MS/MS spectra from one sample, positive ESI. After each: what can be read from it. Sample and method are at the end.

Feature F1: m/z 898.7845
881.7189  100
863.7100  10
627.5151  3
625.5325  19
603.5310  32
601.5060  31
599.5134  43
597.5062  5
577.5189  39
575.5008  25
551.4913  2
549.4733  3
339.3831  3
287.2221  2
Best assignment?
Ion formula C57H104NO6+; adduct and structure open. Elutes at 27.3 min.

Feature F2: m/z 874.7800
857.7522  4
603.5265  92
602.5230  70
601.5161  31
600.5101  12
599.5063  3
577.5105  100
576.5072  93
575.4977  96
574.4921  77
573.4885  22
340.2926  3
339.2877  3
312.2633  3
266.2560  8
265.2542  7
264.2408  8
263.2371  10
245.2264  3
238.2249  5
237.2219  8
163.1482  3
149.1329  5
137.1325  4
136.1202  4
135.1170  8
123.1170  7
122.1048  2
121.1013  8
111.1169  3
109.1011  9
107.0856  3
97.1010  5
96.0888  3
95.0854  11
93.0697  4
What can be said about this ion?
Ion formula probably C55H102NO6+. What was isolated is the M+2 isotope of that ion. Elutes at 27.0 min.

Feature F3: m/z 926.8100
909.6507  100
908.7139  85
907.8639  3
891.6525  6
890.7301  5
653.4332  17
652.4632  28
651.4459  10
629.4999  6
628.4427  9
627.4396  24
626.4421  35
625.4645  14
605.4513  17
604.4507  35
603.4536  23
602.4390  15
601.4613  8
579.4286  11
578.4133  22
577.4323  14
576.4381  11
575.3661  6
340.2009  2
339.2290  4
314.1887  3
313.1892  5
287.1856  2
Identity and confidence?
Ion formula probably C59H106NO6+. What was isolated is the M+2 isotope of that ion. Elutes at 27.3 min.

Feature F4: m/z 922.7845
905.7346  78
887.7101  7
651.5085  3
649.5349  18
627.5838  4 <C46H75+>
625.5371  17
623.5002  23
621.5020  3
603.5120  29 <C42H67O2+>
601.5052  58 <C38H67NO4+•>
599.4949  6
577.5115  15
575.5140  100
339.2936  4
337.2608  3
313.2328  6
287.2338  3
285.2081  2
What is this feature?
Ion formula probably C59H104NO6+. A better scan would help confirm this. Elutes at 27.1 min.

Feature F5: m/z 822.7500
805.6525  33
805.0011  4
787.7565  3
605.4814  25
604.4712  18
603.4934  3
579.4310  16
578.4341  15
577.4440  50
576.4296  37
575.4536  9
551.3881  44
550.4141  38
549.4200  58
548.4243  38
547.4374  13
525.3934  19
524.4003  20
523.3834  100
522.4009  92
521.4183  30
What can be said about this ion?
Ion formula probably C51H100NO6+. A better scan would help confirm this. Some main peaks are unassigned, so the spectrum may be mixed. Elutes at 27.0 min.

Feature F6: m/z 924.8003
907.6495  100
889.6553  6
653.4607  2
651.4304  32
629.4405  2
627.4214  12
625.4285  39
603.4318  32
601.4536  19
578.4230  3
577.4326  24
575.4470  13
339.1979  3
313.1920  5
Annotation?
Ion formula C59H106NO6+; adduct and structure open. Some main peaks are unassigned, so the spectrum may be mixed. Elutes at 27.3 min.

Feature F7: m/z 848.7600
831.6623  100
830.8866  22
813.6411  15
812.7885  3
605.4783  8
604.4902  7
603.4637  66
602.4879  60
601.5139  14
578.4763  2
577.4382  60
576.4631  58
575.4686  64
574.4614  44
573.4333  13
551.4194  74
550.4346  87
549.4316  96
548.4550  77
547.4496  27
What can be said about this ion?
Ion formula C53H100NO6+; adduct and structure open. What was isolated is the M+2 isotope of that ion. Elutes at 27.0 min.

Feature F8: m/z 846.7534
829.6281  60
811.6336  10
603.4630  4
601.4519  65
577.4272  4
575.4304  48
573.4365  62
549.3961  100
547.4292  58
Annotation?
Ion formula C53H100NO6+; adduct and structure open. A better scan would help confirm this. Some main peaks are unassigned, so the spectrum may be mixed. Elutes at 27.1 min.

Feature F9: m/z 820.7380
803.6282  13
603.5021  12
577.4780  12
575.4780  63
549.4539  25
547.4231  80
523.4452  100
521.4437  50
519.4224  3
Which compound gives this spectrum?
Ion formula C51H98NO6+; adduct and structure open. A better scan would help confirm this. Some main peaks are unassigned, so the spectrum may be mixed. Elutes at 27.1 min.

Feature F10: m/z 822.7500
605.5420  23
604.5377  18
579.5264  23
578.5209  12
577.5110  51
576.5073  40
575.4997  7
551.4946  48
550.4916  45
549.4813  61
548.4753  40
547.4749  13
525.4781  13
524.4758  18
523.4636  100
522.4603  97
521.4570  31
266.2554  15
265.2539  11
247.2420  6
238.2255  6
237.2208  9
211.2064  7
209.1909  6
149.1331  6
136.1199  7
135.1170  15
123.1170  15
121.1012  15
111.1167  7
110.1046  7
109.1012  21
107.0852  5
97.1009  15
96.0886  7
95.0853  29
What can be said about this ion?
Ion formula probably C51H100NO6+. A better scan would help confirm this. Elutes at 27.0 min.

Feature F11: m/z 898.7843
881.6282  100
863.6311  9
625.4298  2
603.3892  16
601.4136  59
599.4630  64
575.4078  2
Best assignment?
Ion formula probably C57H104NO6+. A better scan would help confirm this. Some main peaks are unassigned, so the spectrum may be mixed. Elutes at 27.2 min.

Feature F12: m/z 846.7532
829.6892  43
811.6712  5
603.5144  13
601.5037  37
577.4766  2
575.4913  92 <C36H65NO4+•>
573.5293  23
549.4639  42
547.5095  100 <C36H67O3+>
Which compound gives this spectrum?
Ion formula probably C53H100NO6+. Elutes at 27.0 min.

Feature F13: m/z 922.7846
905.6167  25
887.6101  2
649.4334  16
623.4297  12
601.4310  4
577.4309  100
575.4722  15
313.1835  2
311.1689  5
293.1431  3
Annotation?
Ion formula C59H104NO6+; adduct and structure open. A better scan would help confirm this. Elutes at 27.3 min.

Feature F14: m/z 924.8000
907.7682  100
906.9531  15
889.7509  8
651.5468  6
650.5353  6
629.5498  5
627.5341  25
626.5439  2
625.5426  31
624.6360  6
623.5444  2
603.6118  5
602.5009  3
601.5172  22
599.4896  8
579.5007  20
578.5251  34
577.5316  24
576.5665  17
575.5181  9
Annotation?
Ion formula C59H106NO6+; adduct and structure open. Elutes at 27.2 min.

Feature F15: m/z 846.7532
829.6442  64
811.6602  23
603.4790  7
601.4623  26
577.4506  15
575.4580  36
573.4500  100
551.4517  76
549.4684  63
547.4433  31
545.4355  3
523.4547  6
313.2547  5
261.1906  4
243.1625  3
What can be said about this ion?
Ion formula C53H100NO6+; adduct and structure open. A better scan would help confirm this. Some main peaks are unassigned, so the spectrum may be mixed. Elutes at 27.2 min.

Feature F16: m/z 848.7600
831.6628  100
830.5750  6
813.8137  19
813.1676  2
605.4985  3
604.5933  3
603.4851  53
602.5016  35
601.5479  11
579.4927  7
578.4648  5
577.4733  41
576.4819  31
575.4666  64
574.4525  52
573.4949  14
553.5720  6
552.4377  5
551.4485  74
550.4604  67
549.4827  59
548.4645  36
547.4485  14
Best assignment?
Ion formula probably C53H100NO6+. What was isolated is the M+2 isotope of that ion. Elutes at 27.1 min.

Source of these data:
Species: Homo sapiens
Acquired on: LTQ Velos ETD
Study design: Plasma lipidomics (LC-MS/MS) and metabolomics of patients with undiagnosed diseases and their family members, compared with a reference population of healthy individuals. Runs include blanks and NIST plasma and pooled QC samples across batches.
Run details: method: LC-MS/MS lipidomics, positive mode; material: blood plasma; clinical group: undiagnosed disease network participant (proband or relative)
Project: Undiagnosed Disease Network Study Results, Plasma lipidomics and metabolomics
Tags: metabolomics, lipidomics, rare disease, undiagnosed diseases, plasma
